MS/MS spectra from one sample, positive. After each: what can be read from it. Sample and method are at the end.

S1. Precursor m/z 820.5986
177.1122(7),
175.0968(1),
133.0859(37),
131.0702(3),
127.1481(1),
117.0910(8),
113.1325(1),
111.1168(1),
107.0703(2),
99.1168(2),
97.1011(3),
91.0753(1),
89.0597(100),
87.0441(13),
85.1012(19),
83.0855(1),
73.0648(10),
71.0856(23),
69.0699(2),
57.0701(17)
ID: Ion C40H86NO15+, likely [M+NH4]+ of C40H82O15; structure open. RT 1.2 min.
Chance of each structure for C40H82O15 [M+NH4]+: 42% CCCCCCCCCCCCOCCOCCOCCOCCOCCOCCOCCOCCOCCOCCOCCOCCOCCOCCO | 58% not listed
Peaks: 57.0701 C4H9+ | 71.0856 C5H11+ | 73.0648 C4H9O+ | 85.1012 C6H13+ | 87.0441 C4H7O2+ | 89.0597 C4H9O2+ | 117.0910 C6H13O2+ | 133.0859 C6H13O3+ | 177.1122 C8H17O4+

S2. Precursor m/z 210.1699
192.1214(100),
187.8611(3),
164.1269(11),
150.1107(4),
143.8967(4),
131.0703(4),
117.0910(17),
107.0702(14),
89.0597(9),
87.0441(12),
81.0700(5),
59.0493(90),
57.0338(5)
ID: Best ion formula, uncertain: C9H24NO4+. The call may need more than this one scan. RT 1.2 min.
Chance of each structure for C9H20O4 [M+NH4]+: 10% 1-[2-(2-hydroxypropoxy)propoxy]propan-2-ol, CC(O)COCC(C)OCC(C)O | 9% 3-[3-(3-hydroxypropoxy)propoxy]propan-1-ol, OCCCOCCCOCCCO | 5% 2-[2-(2-hydroxypropoxy)propoxy]propan-1-ol, CC(O)COC(C)COC(C)CO | 76% not listed
Peaks: 57.0338 C3H5O+ (loss of C6H19NO3) | 59.0493 C3H7O+ (loss of C6H17NO3) | 81.0700 C6H9+ (loss of C3H15NO4) | 87.0441 C4H7O2+ (loss of C5H17NO2) | 89.0597 C4H9O2+ (loss of C5H15NO2) | 107.0702 C4H11O3+ (loss of C5H13NO) | 117.0910 C6H13O2+ (loss of C3H11NO2)

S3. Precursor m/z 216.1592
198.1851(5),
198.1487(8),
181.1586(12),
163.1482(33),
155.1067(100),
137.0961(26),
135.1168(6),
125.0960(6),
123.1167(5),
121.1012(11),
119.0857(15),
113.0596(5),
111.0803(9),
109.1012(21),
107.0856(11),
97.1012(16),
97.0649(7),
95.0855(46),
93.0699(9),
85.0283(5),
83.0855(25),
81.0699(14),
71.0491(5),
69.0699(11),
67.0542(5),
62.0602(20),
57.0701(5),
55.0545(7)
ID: Best ion formula, uncertain: C11H22NO3+. RT 1.2 min.
Peaks: 55.0545 C4H7+ (loss of C7H15NO3) | 57.0701 C4H9+ (loss of C7H13NO3) | 62.0602 C2H8NO+ (loss of C9H14O2) | 67.0542 C5H7+ (loss of C6H15NO3) | 69.0699 C5H9+ (loss of C6H13NO3) | 71.0491 C4H7O+ (loss of C7H15NO2) | 81.0699 C6H9+ (loss of C5H13NO3) | 83.0855 C6H11+ (loss of C5H11NO3) | 85.0283 C4H5O2+ (loss of C7H17NO) | 93.0699 C7H9+ (loss of C4H13NO3) | 95.0855 C7H11+ (loss of C4H11NO3) | 97.0649 C6H9O+ (loss of C5H13NO2) | 97.1012 C7H13+ (loss of C4H9NO3) | 107.0856 C8H11+ (loss of C3H11NO3) | 109.1012 C8H13+ (loss of C3H9NO3) | 111.0803 C7H11O+ (loss of C4H11NO2) | 113.0596 C6H9O2+ (loss of C5H13NO) | 119.0857 C9H11+ (loss of C2H11NO3) | 121.1012 C9H13+ (loss of C2H9NO3) | 123.1167 C9H15+ (loss of C2H7NO3) | 125.0960 C8H13O+ (loss of C3H9NO2) | 135.1168 C10H15+ (loss of CH7NO3) | 137.0961 C9H13O+ (loss of C2H9NO2) | 155.1067 C9H15O2+ (loss of C2H7NO) | 198.1487 C11H20NO2+ (loss of H2O)

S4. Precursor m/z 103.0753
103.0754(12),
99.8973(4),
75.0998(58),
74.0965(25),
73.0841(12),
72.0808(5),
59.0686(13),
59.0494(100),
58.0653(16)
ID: The ion is C5H11O2+. Possibly formed in the source. RT 1.2 min.

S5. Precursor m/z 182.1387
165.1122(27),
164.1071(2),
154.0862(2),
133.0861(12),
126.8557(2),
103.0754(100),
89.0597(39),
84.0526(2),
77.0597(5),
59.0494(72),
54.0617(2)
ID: Likely Triethylene glycol monomethyl ether, COCCOCCOCCO (C7H16O4, [M+NH4]+). RT 1.2 min.
Chance of each structure for C7H16O4 [M+NH4]+: 77% Triethylene glycol monomethyl ether, COCCOCCOCCO | 23% not listed
Peaks: 59.0494 C3H7O+ (loss of C4H13NO3) | 77.0597 C3H9O2+ (loss of C4H11NO2) | 89.0597 C4H9O2+ (loss of C3H11NO2) | 103.0754 C5H11O2+ from *CCOCCOC | 133.0861 C6H13O3+ (loss of CH7NO) | 165.1122 C7H17O4+ (loss of NH3)

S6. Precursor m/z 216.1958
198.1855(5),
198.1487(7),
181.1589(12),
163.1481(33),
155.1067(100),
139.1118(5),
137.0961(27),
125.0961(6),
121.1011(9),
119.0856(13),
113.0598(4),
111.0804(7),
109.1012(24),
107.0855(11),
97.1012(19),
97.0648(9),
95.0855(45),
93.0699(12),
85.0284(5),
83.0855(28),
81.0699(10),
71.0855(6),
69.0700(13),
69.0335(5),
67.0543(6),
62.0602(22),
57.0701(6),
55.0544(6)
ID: The ion is C12H26NO2+. RT 1.2 min.
Peaks: 55.0544 C4H7+ (loss of C8H19NO2) | 57.0701 C4H9+ (loss of C8H17NO2) | 67.0543 C5H7+ (loss of C7H19NO2) | 69.0335 C4H5O+ (loss of C8H21NO) | 69.0700 C5H9+ (loss of C7H17NO2) | 71.0855 C5H11+ (loss of C7H15NO2) | 81.0699 C6H9+ (loss of C6H17NO2) | 83.0855 C6H11+ (loss of C6H15NO2) | 85.0284 C4H5O2+ (loss of C8H21N) | 93.0699 C7H9+ (loss of C5H17NO2) | 95.0855 C7H11+ (loss of C5H15NO2) | 97.0648 C6H9O+ (loss of C6H17NO) | 97.1012 C7H13+ (loss of C5H13NO2) | 107.0855 C8H11+ (loss of C4H15NO2) | 109.1012 C8H13+ (loss of C4H13NO2) | 111.0804 C7H11O+ (loss of C5H15NO) | 113.0598 C6H9O2+ (loss of C6H17N) | 121.1011 C9H13+ (loss of C3H13NO2) | 139.1118 C9H15O+ (loss of C3H11NO) | 163.1481 C12H19+ (loss of 2 H2O + NH3) | 181.1589 C12H21O+ (loss of H2O + NH3) | 198.1855 C12H24NO+ (loss of H2O)

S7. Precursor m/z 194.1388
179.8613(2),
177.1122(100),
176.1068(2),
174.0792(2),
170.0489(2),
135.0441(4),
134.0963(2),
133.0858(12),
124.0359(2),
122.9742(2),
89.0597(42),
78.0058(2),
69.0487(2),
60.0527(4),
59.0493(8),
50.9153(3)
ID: Likely 12-Crown-4, C1COCCOCCOCCO1 (C8H16O4, [M+NH4]+). RT 1.2 min.
Chance of each structure for C8H16O4 [M+NH4]+: 73% 12-Crown-4, C1COCCOCCOCCO1 | 4% 1,3,6,9-tetraoxacyclododecane, C1COCCOCCOCOC1 | 23% not listed
Peaks: 59.0493 C3H7O+ (loss of C5H13NO3) | 89.0597 C4H9O2+ (loss of C4H11NO2) | 133.0858 C6H13O3+ (loss of C2H7NO) | 177.1122 C8H17O4+ (loss of NH3)

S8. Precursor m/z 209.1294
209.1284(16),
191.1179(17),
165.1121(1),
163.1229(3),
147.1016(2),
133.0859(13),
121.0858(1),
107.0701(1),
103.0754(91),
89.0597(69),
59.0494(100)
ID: Mass differences fit H2O to 191.1179. Fragments with one fitting formula: 103.0754 C5H11O2+, 89.0597 C4H9O2+, 59.0494 C3H7O+. Candidate ion formulas, none certain: C9H22O3P+ (83% of fragment height). Top candidate: [M+H]+ of C9H21O3P. RT 1.2 min.

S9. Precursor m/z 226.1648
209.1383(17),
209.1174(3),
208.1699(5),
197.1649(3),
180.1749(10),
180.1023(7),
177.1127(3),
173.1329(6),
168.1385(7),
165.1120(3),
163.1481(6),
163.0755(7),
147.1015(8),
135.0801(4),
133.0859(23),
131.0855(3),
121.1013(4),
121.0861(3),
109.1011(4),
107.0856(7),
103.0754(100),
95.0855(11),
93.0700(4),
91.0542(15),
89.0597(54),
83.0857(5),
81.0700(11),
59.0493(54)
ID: Likely COCCOCCOCCOCCO (C9H20O5, [M+NH4]+). RT 1.2 min.
Chance of each structure for C9H20O5 [M+NH4]+: 79% COCCOCCOCCOCCO | 21% not listed
Peaks: 59.0493 C3H7O+ (loss of C6H17NO4) | 81.0700 C6H9+ (loss of C3H15NO5) | 83.0857 C6H11+ (loss of C3H13NO5) | 89.0597 C4H9O2+ (loss of C5H15NO3) | 91.0542 C7H7+ (loss of C2H17NO5) | 93.0700 C7H9+ (loss of C2H15NO5) | 95.0855 C7H11+ (loss of C2H13NO5) | 103.0754 C5H11O2+ from *CCOCCOC | 107.0856 C8H11+ (loss of CH13NO5) | 109.1011 C8H13+ (loss of CH11NO5) | 133.0859 C6H13O3+ (loss of C3H11NO2) | 147.1015 C7H15O3+ from *CCOCCOCCOC | 209.1383 C9H21O5+ (loss of NH3)

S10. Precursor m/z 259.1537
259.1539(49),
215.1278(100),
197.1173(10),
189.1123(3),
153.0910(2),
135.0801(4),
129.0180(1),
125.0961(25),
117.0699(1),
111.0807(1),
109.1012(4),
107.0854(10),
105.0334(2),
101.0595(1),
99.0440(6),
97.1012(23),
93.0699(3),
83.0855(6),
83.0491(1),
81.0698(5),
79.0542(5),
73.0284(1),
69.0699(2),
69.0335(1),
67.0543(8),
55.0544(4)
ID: Tentatively 1,4,7-trioxacyclohexadecane-8,16-dione, O=C1CCCCCCCC(=O)OCCOCCO1 (C13H22O5, [M+H]+). RT 1.2 min.
Chance of each structure: 55% 1,4,7-trioxacyclohexadecane-8,16-dione, O=C1CCCCCCCC(=O)OCCOCCO1 as [M+H]+ | 5% 9-[2-(2-hydroxyethoxy)ethoxy]-9-oxononanoic acid, O=C(O)CCCCCCCC(=O)OCCOCCO as [M+H-H2O]+ | 4% bis(2-hydroxyethyl) nonanedioate, O=C(CCCCCCCC(=O)OCCO)OCCO as [M+H-H2O]+ | 36% not listed
Peaks: 55.0544 C4H7+ | 67.0543 C5H7+ (loss of C8H16O5) | 79.0542 C6H7+ (loss of C7H16O5) | 81.0698 C6H9+ (loss of C7H14O5) | 83.0855 C6H11+ (loss of C7H12O5) | 97.1012 C7H13+ (loss of C6H10O5) | 99.0440 C5H7O2+ (loss of C8H16O3) | 107.0854 C8H11+ (loss of C5H12O5) | 125.0961 C8H13O+ (loss of C5H10O4) | 197.1173 C11H17O3+ (loss of C2H6O2) | 215.1278 C11H19O4+ (loss of C2H4O) | 259.1539 precursor

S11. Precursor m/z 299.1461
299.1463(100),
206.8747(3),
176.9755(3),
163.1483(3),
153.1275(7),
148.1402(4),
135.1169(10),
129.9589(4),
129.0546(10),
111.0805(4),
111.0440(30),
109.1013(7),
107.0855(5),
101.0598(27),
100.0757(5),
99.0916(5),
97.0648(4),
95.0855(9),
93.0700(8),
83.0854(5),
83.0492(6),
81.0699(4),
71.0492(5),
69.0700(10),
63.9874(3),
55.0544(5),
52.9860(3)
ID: Best ion formula, uncertain: C13H24NaO6+. Another ion of the same compound would help confirm this. RT 1.2 min.
Peaks: 55.0544 C4H7+ | 69.0700 C5H9+ | 71.0492 C4H7O+ | 81.0699 C6H9+ | 83.0492 C5H7O+ | 83.0854 C6H11+ | 93.0700 C7H9+ | 95.0855 C7H11+ | 97.0648 C6H9O+ | 101.0598 C5H9O2+ (loss of C8H15NaO4) | 107.0855 C8H11+ (loss of C5H13NaO6) | 109.1013 C8H13+ (loss of C5H11NaO6) | 111.0440 C6H7O2+ (loss of C7H17NaO4) | 111.0805 C7H11O+ (loss of C6H13NaO5) | 129.0546 C6H9O3+ (loss of C7H15NaO3) | 135.1169 C10H15+ (loss of C3H9NaO6) | 153.1275 C10H17O+ (loss of C3H7NaO5) | 163.1483 C12H19+ (loss of CH5NaO6) | 299.1463 precursor

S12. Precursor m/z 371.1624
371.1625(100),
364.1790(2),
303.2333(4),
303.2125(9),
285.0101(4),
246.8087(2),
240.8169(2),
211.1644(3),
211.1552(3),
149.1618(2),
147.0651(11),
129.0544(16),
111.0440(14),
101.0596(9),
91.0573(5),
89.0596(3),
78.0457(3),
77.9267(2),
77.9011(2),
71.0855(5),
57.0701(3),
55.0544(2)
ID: Fragments with one fitting formula: 147.0651 C6H11O4+, 129.0544 C6H9O3+, 111.0440 C6H7O2+, 101.0596 C5H9O2+, 89.0596 C4H9O2+, 71.0855 C5H11+, 57.0701 C4H9+, 55.0544 C4H7+. RT 1.2 min.

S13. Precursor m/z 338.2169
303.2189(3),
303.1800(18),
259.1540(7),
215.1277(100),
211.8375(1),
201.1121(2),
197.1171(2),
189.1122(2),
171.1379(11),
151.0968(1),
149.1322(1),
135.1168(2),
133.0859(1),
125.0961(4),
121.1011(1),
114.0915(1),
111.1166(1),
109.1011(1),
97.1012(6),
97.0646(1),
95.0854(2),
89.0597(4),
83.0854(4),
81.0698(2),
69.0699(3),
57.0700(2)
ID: Ion C15H32NO7+, likely [M+NH4]+ of C15H28O7; structure open. Much of the strong signal is not assigned to this ion. RT 1.2 min.

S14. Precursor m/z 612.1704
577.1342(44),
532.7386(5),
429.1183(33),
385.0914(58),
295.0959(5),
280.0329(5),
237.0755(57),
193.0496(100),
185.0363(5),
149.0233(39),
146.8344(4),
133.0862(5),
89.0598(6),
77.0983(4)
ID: Tentatively O=C(O)c1ccc(C(=O)OCCOC(=O)c2ccc(C(=O)OCCOC(=O)c3ccc(C(=O)OCCO)cc3)cc2)cc1 or a related isomer (C30H26O13, [M+NH4]+). Class: Carboxylic acids and derivatives. RT 1.2 min.
Chance of each structure for C30H26O13 [M+NH4]+: 26% O=C(O)c1ccc(C(=O)OCCOC(=O)c2ccc(C(=O)OCCOC(=O)c3ccc(C(=O)OCCO)cc3)cc2)cc1 | 74% not listed
Peaks: 89.0598 C4H9O2+ | 133.0862 C6H13O3+ | 149.0233 C8H5O3+ | 193.0496 C10H9O4+ | 237.0755 C12H13O5+ | 295.0959 C18H15O4+ | 385.0914 C20H17O8+ | 429.1183 C22H21O9+ (loss of C8H9NO4) | 577.1342 C30H25O12+ (loss of H2O + NH3)

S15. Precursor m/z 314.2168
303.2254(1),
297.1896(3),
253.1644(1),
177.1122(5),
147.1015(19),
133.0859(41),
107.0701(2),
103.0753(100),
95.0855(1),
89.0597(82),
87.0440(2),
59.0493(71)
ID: Likely hexaethylene glycol monomethyl ether, COCCOCCOCCOCCOCCOCCO (C13H28O7, [M+NH4]+). RT 1.3 min.
Chance of each structure for C13H28O7 [M+NH4]+: 78% hexaethylene glycol monomethyl ether, COCCOCCOCCOCCOCCOCCO | 22% not listed
Peaks: 59.0493 C3H7O+ | 89.0597 C4H9O2+ | 103.0753 C5H11O2+ from *CCOCCOC | 133.0859 C6H13O3+ (loss of C7H19NO4) | 147.1015 C7H15O3+ from *CCOCCOCCOC

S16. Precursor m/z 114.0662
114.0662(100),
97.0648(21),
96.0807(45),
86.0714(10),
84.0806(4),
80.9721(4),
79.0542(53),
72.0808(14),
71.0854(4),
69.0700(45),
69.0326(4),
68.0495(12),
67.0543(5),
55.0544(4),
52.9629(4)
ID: The ion is C4H8N3O+. RT 1.3 min.

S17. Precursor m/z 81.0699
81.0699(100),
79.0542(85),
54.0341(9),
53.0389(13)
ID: The ion is C6H9+. Possibly formed in the source. RT 1.3 min.

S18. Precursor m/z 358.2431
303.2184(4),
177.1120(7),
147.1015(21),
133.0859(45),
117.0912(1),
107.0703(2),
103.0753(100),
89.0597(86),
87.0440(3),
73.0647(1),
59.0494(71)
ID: Likely COCCOCCOCCOCCOCCOCCOCCO (C15H32O8, [M+NH4]+). RT 1.3 min.
Chance of each structure for C15H32O8 [M+NH4]+: 79% COCCOCCOCCOCCOCCOCCOCCO | 21% not listed
Peaks: 59.0494 C3H7O+ | 89.0597 C4H9O2+ | 103.0753 C5H11O2+ from *CCOCCOC | 133.0859 C6H13O3+ | 147.1015 C7H15O3+ from *CCOCCOCCOC | 177.1120 C8H17O4+ (loss of C7H19NO4)

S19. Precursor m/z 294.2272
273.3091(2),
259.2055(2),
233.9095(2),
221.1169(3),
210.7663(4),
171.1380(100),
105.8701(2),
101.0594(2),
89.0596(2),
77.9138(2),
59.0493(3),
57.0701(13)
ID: The ion is C14H32NO5+. Much of the strong signal is not assigned to this ion. RT 1.3 min.

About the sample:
Sample origin: Komagataella phaffii
Mass spectrometer: Q Exactive HF
Study design: Untargeted HILIC LC-MS/MS metabolomics of the yeast Komagataella phaffii, acquired in positive ion mode on a Q Exactive HF. The dataset holds a single run and supports no comparison between groups.
Method: HILIC BEH Amide, positive mode, Q Exactive HF, ddMS2
Title: Komagataella phaffii metabolites BEH Amide 10mM HCOONH4 17min
